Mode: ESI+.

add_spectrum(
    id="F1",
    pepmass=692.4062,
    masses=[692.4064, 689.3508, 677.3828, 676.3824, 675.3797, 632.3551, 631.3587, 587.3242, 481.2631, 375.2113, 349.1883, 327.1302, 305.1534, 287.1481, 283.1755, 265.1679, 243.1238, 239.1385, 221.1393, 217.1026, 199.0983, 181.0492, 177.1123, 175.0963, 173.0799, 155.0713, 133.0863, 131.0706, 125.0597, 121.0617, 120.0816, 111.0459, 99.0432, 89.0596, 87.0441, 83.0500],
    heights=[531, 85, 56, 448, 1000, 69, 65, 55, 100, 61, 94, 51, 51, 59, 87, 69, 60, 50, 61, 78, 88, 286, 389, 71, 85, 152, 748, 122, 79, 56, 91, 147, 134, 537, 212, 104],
    ion=["C30H62NO16+ precursor", "", "", "", "C30H59O16+ (NH3 lost)", "", "", "", "", "C29H27+", "", "C12H23O10+", "C21H21O2+", "C14H23O6+", "C12H27O7+", "", "C12H19O5+", "", "C10H21O5+", "", "", "C9H9O4+", "C8H17O4+", "C8H15O4+", "", "C8H11O3+", "C6H13O3+", "C6H11O3+", "C7H9O2+", "", "", "", "C5H7O2+", "C4H9O2+", "C4H7O2+", "C5H7O+"]
)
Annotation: C30H62NO16+; most likely C30H58O16 as [M+NH4]+. No structure assigned. (p = 0.89). RT 172 s.
Possible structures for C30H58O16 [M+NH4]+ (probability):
0.08 OCCOCCOCCOCCOCCOCCOC1COC2C(OCCOCCOCCOCCOCCOCCO)COC12 (in silico)
0.04 O=C(O)CCCCC(=O)OCCOCCOCCOCCOCCOCCOCCOCCOCCOCCOCCOCCO
0.03 O=C(CCCCC(=O)OCCOCCOCCOCCOCCOCCO)OCCOCCOCCOCCOCCOCCO (in silico)
0.85 not listed

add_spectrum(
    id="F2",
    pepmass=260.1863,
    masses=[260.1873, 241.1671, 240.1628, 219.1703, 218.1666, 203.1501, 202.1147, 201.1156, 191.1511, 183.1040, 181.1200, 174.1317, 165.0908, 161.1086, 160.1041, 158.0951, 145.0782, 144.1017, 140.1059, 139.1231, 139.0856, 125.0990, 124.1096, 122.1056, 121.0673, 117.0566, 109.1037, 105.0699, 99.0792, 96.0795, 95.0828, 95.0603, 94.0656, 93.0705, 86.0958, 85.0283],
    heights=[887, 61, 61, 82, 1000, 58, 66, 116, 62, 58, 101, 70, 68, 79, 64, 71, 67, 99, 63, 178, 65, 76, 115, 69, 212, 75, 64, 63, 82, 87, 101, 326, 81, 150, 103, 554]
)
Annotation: Best ion formula, uncertain: C13H26NO4+. RT 172 s.

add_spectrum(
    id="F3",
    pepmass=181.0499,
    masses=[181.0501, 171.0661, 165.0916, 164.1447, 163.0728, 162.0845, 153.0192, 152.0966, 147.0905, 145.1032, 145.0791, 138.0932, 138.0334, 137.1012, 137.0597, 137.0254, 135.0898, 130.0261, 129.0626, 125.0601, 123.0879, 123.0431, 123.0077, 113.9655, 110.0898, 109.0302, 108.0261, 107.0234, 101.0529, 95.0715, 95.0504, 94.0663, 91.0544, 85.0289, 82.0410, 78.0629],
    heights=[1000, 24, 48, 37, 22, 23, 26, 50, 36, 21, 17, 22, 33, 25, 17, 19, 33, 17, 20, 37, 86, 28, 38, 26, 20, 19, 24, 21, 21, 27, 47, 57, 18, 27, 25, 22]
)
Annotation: Best ion formula, uncertain: C9H9O4+. RT 173 s.

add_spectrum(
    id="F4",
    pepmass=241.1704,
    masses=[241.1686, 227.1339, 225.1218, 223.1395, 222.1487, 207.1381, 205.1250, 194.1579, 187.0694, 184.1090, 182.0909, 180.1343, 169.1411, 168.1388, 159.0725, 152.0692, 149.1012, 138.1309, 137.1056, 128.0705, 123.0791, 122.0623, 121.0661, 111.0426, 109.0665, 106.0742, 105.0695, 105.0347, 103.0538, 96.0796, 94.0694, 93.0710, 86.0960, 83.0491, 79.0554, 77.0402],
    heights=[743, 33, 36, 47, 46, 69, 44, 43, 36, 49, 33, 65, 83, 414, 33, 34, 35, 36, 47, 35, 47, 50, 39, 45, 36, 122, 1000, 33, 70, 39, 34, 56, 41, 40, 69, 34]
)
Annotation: Small ions: 105.0695 C8H9+, 103.0538 C8H7+. RT 173 s.

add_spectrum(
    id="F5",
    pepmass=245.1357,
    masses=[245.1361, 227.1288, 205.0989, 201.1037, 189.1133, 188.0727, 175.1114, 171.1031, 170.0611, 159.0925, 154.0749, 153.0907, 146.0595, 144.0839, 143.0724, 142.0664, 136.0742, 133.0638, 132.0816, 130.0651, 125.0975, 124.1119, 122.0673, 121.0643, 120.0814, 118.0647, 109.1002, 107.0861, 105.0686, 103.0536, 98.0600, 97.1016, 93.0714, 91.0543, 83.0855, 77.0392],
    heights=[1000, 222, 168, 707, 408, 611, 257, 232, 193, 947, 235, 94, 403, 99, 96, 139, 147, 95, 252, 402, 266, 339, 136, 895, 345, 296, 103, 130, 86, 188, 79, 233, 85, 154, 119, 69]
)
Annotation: Small ions: 124.1119 C8H14N+, 118.0647 C8H8N+, 107.0861 C8H11+, 98.0600 C5H8NO+, 91.0543 C7H7+, 83.0855 C6H11+, 77.0392 C6H5+. RT 175 s.

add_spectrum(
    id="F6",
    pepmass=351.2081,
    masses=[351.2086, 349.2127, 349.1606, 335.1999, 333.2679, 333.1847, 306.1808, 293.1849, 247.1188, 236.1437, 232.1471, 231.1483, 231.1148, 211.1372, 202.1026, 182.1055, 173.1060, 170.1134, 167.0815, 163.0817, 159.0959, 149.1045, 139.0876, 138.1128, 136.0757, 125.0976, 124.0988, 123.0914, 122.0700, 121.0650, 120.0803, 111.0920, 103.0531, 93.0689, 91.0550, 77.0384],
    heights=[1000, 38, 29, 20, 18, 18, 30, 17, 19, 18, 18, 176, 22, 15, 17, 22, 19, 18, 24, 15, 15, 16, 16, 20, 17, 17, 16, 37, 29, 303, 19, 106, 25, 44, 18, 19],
    ion=["C22H27N2O2+ precursor", "", "", "", "", "", "", "", "", "C17H18N+ (C5H9NO2 lost)", "", "", "", "", "", "", "", "", "C8H11N2O2+ (C14H16 lost)", "", "", "", "C7H11N2O+", "", "C8H10NO+", "", "", "C7H11N2+", "", "C8H9O+", "C8H10N+", "C6H11N2+", "", "", "C7H7+", "C6H5+"]
)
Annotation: C22H27N2O2+; most likely C22H26N2O2 as [M+H]+. No structure assigned. (p = 0.77). RT 177 s.

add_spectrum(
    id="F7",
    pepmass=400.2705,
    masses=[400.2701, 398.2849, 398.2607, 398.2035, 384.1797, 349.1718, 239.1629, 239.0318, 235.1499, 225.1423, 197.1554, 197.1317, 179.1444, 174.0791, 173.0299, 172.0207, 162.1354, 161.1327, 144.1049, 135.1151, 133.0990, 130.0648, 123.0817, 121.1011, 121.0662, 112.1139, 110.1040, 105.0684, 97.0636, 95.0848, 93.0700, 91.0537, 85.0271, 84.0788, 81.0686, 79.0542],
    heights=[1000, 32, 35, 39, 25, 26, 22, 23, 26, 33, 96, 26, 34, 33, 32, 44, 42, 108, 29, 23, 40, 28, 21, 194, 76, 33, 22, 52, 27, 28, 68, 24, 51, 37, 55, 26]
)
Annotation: Best ion formula, uncertain: C21H38NO6+. RT 184 s.

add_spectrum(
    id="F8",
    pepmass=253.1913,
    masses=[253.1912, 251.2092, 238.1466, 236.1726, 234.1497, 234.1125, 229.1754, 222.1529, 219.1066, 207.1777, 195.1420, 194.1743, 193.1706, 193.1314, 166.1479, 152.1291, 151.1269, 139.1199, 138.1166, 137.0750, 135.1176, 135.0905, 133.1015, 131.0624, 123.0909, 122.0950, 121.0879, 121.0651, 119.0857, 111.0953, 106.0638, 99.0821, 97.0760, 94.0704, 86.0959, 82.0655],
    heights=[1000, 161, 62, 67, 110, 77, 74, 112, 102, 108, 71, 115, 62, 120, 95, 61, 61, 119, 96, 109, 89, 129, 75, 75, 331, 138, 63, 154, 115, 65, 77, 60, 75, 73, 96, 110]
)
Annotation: Best ion formula, uncertain: C14H25N2O2+. A better scan would help confirm this. RT 185 s.

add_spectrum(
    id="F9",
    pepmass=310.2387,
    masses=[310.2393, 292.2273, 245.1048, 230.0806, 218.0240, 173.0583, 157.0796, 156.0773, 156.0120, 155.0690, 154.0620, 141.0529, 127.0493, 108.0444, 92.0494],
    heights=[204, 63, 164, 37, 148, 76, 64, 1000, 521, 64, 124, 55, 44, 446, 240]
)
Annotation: Small ions: 108.0444 C6H6NO+, 92.0494 C6H6N+. RT 189 s.

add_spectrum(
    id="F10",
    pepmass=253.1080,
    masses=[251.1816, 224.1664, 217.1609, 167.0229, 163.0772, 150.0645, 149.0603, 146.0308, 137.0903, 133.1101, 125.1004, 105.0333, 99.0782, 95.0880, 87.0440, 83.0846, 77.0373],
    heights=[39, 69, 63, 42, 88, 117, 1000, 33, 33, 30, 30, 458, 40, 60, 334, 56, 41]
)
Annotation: Tentative formulas, best first: C13H17O5+ (score 0.47, explains 38%). Small ions: 87.0440 C4H7O2+. RT 219 s.

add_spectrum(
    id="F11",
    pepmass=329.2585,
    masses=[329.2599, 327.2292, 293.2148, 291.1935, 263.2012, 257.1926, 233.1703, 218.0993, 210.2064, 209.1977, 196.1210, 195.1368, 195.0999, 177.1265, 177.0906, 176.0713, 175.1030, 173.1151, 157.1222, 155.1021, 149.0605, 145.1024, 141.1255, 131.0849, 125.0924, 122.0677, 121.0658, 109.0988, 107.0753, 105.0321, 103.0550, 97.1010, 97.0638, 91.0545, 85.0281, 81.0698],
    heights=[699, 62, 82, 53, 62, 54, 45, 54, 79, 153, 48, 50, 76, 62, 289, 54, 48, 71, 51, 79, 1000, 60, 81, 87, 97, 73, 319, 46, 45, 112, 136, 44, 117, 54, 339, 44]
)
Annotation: Small ions: 103.0550 C8H7+, 91.0545 C7H7+, 85.0281 C4H5O2+. RT 225 s.

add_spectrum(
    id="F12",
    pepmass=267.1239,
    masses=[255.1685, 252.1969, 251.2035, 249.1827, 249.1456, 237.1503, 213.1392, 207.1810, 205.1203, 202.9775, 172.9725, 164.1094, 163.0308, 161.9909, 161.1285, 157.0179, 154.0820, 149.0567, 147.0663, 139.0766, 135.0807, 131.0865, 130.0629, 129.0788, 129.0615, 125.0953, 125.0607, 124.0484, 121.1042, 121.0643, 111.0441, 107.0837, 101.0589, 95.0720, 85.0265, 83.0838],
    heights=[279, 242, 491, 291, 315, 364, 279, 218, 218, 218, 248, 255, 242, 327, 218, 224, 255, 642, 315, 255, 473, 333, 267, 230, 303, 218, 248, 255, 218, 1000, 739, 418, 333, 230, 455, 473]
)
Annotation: Best ion formula, uncertain: C14H19O5+. Much of the strong signal is not assigned to this ion. RT 242 s.

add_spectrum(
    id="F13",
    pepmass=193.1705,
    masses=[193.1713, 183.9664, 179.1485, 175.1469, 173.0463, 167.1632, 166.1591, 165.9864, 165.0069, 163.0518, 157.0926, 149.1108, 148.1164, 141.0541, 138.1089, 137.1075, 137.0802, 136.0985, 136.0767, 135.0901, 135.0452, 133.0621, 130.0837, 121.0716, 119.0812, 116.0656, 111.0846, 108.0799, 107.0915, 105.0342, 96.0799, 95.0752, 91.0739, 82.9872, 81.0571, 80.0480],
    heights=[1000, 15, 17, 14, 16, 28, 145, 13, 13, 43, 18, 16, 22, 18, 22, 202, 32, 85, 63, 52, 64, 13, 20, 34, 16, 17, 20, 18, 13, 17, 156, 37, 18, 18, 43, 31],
    ion=["C12H21N2+ precursor", "", "", "", "", "", "C11H20N+ (HCN lost)", "", "", "", "", "", "", "", "", "C8H13N2+ (C4H8 lost)", "", "", "", "", "", "", "", "", "", "", "", "C7H10N+ (C5H11N lost)", "", "", "C6H10N+ (C6H11N lost)", "", "", "", "", ""]
)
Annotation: C12H21N2+; most likely C12H20N2 as [M+H]+. No structure assigned. (p = 0.76). RT 246 s.
Possible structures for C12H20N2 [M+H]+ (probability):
0.21 Pyrazine, trimethyl(3-methylbutyl)-, Cc1nc(C)c(CCC(C)C)nc1C
0.16 2,3,5-Trimethyl-6-(2-methylbutyl)pyrazine, CCC(C)Cc1nc(C)c(C)nc1C
0.63 not listed

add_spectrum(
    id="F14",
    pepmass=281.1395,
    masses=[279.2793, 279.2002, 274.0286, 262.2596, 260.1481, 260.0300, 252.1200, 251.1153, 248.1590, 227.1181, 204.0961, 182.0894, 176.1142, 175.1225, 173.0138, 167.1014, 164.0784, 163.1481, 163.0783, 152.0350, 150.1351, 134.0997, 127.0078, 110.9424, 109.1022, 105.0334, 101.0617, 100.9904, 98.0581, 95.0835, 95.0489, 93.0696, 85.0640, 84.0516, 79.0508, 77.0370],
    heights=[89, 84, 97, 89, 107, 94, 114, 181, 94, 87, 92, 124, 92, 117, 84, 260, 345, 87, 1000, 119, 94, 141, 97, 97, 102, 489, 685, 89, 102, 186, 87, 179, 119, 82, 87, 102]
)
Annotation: Best ion formula, uncertain: C15H21O5+. Much of the strong signal is not assigned to this ion. RT 261 s.

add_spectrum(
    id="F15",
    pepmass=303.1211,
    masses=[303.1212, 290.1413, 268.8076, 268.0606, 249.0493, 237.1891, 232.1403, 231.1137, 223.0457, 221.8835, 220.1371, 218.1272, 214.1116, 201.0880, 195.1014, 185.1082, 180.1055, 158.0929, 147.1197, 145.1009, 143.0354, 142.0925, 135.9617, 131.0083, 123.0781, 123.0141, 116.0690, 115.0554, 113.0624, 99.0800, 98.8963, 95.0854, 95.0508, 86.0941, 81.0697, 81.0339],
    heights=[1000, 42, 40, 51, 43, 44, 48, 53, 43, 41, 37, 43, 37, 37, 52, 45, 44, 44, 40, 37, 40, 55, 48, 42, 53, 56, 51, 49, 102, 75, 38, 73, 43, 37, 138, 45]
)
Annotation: Best ion formula, uncertain: C15H20NaO5+. RT 262 s.

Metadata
Sample origin: Homo sapiens
Instrument: maXis
Cesarean delivery: No
Clinical group: rotavirus vaccine responder
Treatment: antibiotic use: <1 month
Material: stool
Extract: 90% ethanol
Study: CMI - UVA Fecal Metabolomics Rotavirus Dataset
